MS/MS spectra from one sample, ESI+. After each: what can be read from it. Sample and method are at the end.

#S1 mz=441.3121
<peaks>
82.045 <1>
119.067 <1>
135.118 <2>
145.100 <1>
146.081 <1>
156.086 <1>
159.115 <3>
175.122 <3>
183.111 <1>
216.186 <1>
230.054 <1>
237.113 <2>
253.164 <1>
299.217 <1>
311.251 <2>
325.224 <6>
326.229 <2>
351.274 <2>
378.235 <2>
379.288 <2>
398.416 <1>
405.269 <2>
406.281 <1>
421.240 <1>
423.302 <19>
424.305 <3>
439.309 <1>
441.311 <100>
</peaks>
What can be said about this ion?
Tentative composition C27H41N2O3+. A better scan would help confirm this. RT = 3.6 min

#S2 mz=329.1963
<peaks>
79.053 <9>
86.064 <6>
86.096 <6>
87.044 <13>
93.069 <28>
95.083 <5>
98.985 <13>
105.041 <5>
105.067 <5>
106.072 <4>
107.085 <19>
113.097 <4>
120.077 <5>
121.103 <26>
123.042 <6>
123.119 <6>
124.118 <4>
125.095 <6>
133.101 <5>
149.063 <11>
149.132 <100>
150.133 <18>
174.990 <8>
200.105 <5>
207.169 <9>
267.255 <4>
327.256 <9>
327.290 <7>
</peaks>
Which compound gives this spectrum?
Composition C17H29O6+; not identified further. A better scan would help confirm this. Confidence 0.92. RT = 3.7 min.
Ranked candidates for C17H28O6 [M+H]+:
2-(1-adamantylmethoxy)-6-(hydroxymethyl)oxane-3,4,5-triol, OCC1OC(OCC23CC4CC(CC(C4)C2)C3)C(O)C(O)C1O, p=0.12
2-(2-hydroxypropanoyloxy)propanoyl undec-10-enoate, C=CCCCCCCCCC(=O)OC(=O)C(C)OC(=O)C(C)O, p=0.03
none of these, p=0.85

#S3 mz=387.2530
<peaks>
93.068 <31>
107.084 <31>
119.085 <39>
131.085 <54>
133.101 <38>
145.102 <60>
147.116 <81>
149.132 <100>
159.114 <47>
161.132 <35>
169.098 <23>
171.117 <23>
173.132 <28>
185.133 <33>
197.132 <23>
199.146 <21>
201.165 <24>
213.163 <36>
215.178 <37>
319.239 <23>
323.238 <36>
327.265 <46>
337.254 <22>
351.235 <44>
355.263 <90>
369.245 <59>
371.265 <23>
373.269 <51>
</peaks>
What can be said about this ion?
Composition C24H35O4+; not identified further. A better scan would help confirm this. RT = 3.7 min

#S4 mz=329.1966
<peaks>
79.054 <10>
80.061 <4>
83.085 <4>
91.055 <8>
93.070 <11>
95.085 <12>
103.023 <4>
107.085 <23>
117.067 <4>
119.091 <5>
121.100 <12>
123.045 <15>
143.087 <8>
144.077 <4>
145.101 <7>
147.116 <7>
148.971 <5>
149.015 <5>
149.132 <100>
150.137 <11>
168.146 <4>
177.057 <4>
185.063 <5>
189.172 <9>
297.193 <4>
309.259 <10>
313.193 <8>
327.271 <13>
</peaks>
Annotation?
Likely formula C17H28O6 ([M+H]+, ion C17H29O6+). A better scan would help confirm this. Confidence 0.88. RT = 3.7 min

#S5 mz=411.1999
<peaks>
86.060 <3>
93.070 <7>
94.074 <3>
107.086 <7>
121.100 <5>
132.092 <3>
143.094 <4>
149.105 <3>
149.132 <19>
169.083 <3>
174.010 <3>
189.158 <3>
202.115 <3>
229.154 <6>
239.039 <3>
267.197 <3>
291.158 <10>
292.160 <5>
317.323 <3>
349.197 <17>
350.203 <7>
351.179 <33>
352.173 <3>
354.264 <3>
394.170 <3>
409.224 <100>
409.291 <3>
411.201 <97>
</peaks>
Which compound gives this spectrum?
Precursor loses C2H4O2 to 351.179. Low-mass fragments fit 149.132 C11H17+, 93.070 C7H9+. RT = 3.6 min

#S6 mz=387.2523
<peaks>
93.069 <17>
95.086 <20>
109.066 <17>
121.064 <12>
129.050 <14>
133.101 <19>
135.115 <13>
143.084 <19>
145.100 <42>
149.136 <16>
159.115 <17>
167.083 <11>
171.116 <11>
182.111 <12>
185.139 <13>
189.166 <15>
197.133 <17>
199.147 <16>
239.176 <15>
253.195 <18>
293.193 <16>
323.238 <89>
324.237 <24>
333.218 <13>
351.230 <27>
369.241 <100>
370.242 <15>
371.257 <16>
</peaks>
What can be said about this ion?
Composition C24H35O4+; not identified further. RT = 3.7 min

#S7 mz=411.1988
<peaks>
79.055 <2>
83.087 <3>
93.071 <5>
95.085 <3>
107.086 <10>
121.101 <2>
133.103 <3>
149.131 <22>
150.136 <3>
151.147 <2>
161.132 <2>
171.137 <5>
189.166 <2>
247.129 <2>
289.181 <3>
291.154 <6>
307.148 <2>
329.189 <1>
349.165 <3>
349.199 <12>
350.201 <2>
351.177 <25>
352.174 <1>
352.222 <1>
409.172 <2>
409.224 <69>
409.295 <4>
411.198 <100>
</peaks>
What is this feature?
Likely formula C19H32O8 ([M+Na]+, ion C19H32NaO8+). RT = 3.6 min

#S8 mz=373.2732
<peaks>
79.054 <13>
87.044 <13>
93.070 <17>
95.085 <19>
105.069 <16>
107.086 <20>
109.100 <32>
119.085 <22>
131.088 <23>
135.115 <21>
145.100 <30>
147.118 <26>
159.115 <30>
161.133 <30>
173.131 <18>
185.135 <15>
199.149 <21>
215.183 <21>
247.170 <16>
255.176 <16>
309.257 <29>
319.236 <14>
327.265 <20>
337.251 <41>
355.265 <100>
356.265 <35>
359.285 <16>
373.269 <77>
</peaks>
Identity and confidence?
Precursor loses 2 H2O to 337.251, CH2O2 + H2O to 309.257. Low-mass fragments fit 119.085 C9H11+, 109.100 C8H13+, 107.086 C8H11+. RT = 3.7 min

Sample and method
Organism or sample type: Homo sapiens
Instrument: maXis
Run details: treatment: diet with fewer than 10 types of plants; method: maXis QTOF LC-MS
Study: American Gut Project - Subset of High vs Low Plant Eaters - MZmine Processing for FBMN
